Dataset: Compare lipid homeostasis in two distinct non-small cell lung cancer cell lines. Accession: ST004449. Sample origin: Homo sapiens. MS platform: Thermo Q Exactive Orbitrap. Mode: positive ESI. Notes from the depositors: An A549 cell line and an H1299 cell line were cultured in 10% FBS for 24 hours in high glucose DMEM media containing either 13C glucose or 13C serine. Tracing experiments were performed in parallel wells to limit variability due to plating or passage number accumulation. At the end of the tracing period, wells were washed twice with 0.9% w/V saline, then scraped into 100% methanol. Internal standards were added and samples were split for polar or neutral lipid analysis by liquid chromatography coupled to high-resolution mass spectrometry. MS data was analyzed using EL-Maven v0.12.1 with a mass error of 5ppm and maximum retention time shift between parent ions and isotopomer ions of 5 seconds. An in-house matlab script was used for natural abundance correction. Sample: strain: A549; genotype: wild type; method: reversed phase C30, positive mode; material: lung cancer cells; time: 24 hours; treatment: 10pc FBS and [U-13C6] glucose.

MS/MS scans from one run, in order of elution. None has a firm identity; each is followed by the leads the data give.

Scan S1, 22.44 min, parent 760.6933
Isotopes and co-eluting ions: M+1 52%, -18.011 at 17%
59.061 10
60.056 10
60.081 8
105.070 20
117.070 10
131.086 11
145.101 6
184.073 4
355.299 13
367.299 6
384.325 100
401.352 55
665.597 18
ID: By mass alone: 145.101 C11H13+, 131.086 C10H11+, 117.070 C9H9+, 105.070 C8H9+, 60.081 C3H10N+, 59.061 C2H7N2+.

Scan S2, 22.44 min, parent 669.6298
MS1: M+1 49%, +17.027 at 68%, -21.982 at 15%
105.070 73 C8H9+
122.096 6 C8H12N+
386.341 100 C26H44NO+
403.366 5 C26H47N2O+
ID: Tentatively CCCCCCCCCCCCCCCCCC(=O)NCc1cccc(CNC(=O)CCCCCCCCCCCCCCCCC)c1 or a related isomer (C44H80N2O2, [M+H]+). Confidence 0.62.
Possible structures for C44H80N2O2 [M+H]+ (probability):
CCCCCCCCCCCCCCCCCC(=O)NCc1cccc(CNC(=O)CCCCCCCCCCCCCCCCC)c1 62%
not listed 38%

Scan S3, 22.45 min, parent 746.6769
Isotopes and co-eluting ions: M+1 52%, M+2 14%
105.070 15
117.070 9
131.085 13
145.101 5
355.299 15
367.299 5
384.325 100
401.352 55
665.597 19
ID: By mass alone: 131.085 C10H11+, 117.070 C9H9+, 105.070 C8H9+. Ranked ion formulas (unconfirmed): C46H88N3O4+ (score 0.19, explains 98%).

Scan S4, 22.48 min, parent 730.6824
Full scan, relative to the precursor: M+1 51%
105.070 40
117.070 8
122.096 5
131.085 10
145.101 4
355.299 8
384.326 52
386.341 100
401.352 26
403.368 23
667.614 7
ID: By mass alone: 131.085 C10H11+, 122.096 C8H12N+, 117.070 C9H9+, 105.070 C8H9+. Ranked ion formulas (unconfirmed): C46H88N3O3+ (score 0.22, explains 100%).

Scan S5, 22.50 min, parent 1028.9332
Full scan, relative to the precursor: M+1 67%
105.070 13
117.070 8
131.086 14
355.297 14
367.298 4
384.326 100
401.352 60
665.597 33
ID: By mass alone: 131.086 C10H11+, 117.070 C9H9+, 105.070 C8H9+.

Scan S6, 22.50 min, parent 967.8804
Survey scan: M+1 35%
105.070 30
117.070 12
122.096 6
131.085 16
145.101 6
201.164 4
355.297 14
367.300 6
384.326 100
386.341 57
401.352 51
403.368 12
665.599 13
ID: By mass alone: 145.101 C11H13+, 131.085 C10H11+, 122.096 C8H12N+, 117.070 C9H9+, 105.070 C8H9+.

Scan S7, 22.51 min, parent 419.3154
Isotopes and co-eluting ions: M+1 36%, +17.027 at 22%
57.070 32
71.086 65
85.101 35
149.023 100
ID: Ranked ion formulas (unconfirmed): C26H43O4+ (score 0.90, explains 79%). If right, neutral C26H42O4, [M+H]+. Under C26H43O4+: peaks explained: 149.023 C8H5O3+, 85.101 C6H13+, 71.086 C5H11+, 57.070 C4H9+. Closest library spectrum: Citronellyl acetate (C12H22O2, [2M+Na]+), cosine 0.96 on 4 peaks; too weak to name it.

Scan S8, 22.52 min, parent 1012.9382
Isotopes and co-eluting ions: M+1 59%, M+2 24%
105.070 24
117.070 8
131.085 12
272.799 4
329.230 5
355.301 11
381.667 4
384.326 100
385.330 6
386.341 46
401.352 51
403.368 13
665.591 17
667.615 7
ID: By mass alone: 131.085 C10H11+, 117.070 C9H9+, 105.070 C8H9+.

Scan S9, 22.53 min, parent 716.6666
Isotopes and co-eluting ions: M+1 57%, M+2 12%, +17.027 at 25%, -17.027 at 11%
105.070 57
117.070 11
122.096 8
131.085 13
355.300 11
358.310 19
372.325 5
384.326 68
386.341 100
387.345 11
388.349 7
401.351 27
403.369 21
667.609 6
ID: By mass alone: 131.085 C10H11+, 122.096 C8H12N+, 117.070 C9H9+, 105.070 C8H9+. Ranked ion formulas (unconfirmed): C43H91NO4P+ (score 0.17, explains 91%).

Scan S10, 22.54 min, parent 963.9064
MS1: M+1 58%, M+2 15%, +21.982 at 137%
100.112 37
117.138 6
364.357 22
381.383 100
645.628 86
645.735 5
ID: By mass alone: 117.138 C6H17N2+, 100.112 C6H14N+.

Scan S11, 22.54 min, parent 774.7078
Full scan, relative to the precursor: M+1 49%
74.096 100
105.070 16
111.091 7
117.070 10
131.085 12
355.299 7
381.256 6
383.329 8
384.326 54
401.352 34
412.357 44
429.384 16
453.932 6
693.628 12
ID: By mass alone: 131.085 C10H11+, 117.070 C9H9+, 111.091 C6H11N2+, 105.070 C8H9+, 74.096 C4H12N+.

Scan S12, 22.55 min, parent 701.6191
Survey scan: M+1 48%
105.070 21 C8H9+
117.070 14 C9H9+
131.085 20 C10H11+
145.101 6 C11H13+
355.299 17 C25H39O+
367.298 5 C26H39O+
384.326 100 C26H42NO+
401.352 46 C26H45N2O+
665.600 7 C44H77N2O2+
ID: Tentatively CCCCCCC(O)CCCCCCCCCCC(=O)NCc1cccc(CNC(=O)CCCCCCCCCCC(O)CCCCCC)c1 or a related isomer (C44H80N2O4, [M+H]+). Class: Fatty Acyls. Confidence 0.54.
Possible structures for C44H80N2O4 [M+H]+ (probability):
CCCCCCC(O)CCCCCCCCCCC(=O)NCc1cccc(CNC(=O)CCCCCCCCCCC(O)CCCCCC)c1 54%
not listed 46%

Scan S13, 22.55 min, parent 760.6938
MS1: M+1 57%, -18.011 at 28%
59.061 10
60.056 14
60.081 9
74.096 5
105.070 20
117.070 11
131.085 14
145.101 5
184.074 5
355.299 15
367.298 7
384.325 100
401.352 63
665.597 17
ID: By mass alone: 145.101 C11H13+, 131.085 C10H11+, 117.070 C9H9+, 105.070 C8H9+, 60.081 C3H10N+, 59.061 C2H7N2+.

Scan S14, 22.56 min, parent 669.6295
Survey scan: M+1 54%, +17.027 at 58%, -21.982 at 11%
105.070 75 C8H9+
122.096 4 C8H12N+
386.341 100 C26H44NO+
403.368 5 C26H47N2O+
ID: Tentatively CCCCCCCCCCCCCCCCCC(=O)NCc1cccc(CNC(=O)CCCCCCCCCCCCCCCCC)c1 or a related isomer (C44H80N2O2, [M+H]+). Confidence 0.62.
Possible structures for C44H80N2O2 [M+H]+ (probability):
CCCCCCCCCCCCCCCCCC(=O)NCc1cccc(CNC(=O)CCCCCCCCCCCCCCCCC)c1 62%
not listed 38%

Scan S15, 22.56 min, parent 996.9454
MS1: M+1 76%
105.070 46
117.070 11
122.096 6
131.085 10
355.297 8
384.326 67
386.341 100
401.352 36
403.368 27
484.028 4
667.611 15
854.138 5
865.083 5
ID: By mass alone: 131.085 C10H11+, 122.096 C8H12N+, 117.070 C9H9+, 105.070 C8H9+.

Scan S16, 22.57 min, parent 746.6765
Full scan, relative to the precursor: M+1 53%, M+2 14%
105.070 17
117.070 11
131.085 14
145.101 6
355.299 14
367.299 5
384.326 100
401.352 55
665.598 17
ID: By mass alone: 145.101 C11H13+, 131.085 C10H11+, 117.070 C9H9+, 105.070 C8H9+. Ranked ion formulas (unconfirmed): C46H88N3O4+ (score 0.26, explains 100%).

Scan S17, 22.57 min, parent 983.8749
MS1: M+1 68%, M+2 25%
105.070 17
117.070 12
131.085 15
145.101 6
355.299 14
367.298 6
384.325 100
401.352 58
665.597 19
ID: By mass alone: 145.101 C11H13+, 131.085 C10H11+, 117.070 C9H9+, 105.070 C8H9+.

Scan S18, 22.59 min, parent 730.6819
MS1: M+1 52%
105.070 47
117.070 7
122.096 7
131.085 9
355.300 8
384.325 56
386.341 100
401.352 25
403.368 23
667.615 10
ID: By mass alone: 131.085 C10H11+, 122.096 C8H12N+, 117.070 C9H9+, 105.070 C8H9+. Ranked ion formulas (unconfirmed): C46H88N3O3+ (score 0.35, explains 98%).

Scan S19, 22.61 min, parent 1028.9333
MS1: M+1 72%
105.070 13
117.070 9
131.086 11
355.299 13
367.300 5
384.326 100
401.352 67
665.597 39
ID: By mass alone: 131.086 C10H11+, 117.070 C9H9+, 105.070 C8H9+.

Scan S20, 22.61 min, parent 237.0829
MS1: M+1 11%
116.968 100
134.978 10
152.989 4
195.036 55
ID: Likely calcium adduct ion: CaC8H21O3S+. Confidence 0.93.

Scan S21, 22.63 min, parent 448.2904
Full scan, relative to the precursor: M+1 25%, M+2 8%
68.072 12
91.998 17 CH2NO4+
129.018 72 C5H5O4+
157.013 56 C6H5O5+
185.081 100 C9H13O4+
ID: Best ion formula, uncertain: C22H42NO8+. Confidence 0.68.
Possible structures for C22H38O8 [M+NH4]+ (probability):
2-(2-hexadecanoyloxy-2-oxoethyl)-2-hydroxybutanedioic acid, CCCCCCCCCCCCCCCC(=O)OC(=O)CC(O)(CC(=O)O)C(=O)O 24%
2-(2-acetyloxy-2-oxoethyl)-2-tetradecoxybutanedioic acid, CCCCCCCCCCCCCCOC(CC(=O)O)(CC(=O)OC(C)=O)C(=O)O 7%
CCCCCCCCCCCCCCCC(=O)OC(O)(CO)C1OC(=O)C(O)=C1O 4%
2-hexadecanoyloxypropane-1,2,3-tricarboxylic acid, CCCCCCCCCCCCCCCC(=O)OC(CC(=O)O)(CC(=O)O)C(=O)O 3%
not listed 62%

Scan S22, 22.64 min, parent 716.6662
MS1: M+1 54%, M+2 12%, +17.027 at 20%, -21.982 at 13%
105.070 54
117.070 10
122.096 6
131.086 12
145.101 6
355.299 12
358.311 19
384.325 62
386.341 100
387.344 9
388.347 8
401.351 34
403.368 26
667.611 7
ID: By mass alone: 145.101 C11H13+, 131.086 C10H11+, 122.096 C8H12N+, 117.070 C9H9+, 105.070 C8H9+. Ranked ion formulas (unconfirmed): C43H91NO4P+ (score 0.14, explains 88%); C45H86N3O3+ (score 0.11, explains 92%).

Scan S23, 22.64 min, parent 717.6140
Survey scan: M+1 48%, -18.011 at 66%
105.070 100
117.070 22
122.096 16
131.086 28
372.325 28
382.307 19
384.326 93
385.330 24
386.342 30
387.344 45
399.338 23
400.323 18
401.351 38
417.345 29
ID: By mass alone: 131.086 C10H11+, 122.096 C8H12N+, 117.070 C9H9+, 105.070 C8H9+.

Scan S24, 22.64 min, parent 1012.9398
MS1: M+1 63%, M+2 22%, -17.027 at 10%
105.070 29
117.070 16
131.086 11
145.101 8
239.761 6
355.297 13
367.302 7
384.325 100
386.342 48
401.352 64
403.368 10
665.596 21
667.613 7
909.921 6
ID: By mass alone: 145.101 C11H13+, 131.086 C10H11+, 117.070 C9H9+, 105.070 C8H9+.

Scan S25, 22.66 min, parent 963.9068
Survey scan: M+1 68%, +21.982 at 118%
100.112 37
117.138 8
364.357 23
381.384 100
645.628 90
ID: By mass alone: 117.138 C6H17N2+, 100.112 C6H14N+.

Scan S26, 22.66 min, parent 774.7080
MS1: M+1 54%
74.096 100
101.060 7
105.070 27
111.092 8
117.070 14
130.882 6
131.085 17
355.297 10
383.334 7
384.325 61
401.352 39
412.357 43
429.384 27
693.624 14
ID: By mass alone: 131.085 C10H11+, 117.070 C9H9+, 111.092 C6H11N2+, 105.070 C8H9+, 101.060 C5H9O2+, 74.096 C4H12N+.

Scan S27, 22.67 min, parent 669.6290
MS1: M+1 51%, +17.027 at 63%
105.070 86 C8H9+
122.097 8 C8H12N+
386.341 100 C26H44NO+
403.367 6 C26H47N2O+
ID: Best ion formula, uncertain: C44H81N2O2+. Confidence 0.87.

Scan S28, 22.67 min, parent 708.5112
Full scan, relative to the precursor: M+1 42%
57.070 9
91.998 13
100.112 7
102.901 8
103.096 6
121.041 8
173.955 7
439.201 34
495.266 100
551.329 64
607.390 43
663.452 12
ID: Mass differences fit C2H7N to 663.452. By mass alone: 100.112 C6H14N+, 57.070 C4H9+. Ranked ion formulas (unconfirmed): C44H71NO4P+ (score 0.24, explains 86%).

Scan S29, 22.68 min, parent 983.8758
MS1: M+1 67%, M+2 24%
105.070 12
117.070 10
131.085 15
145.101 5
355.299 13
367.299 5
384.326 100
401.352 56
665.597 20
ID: By mass alone: 145.101 C11H13+, 131.085 C10H11+, 117.070 C9H9+, 105.070 C8H9+.
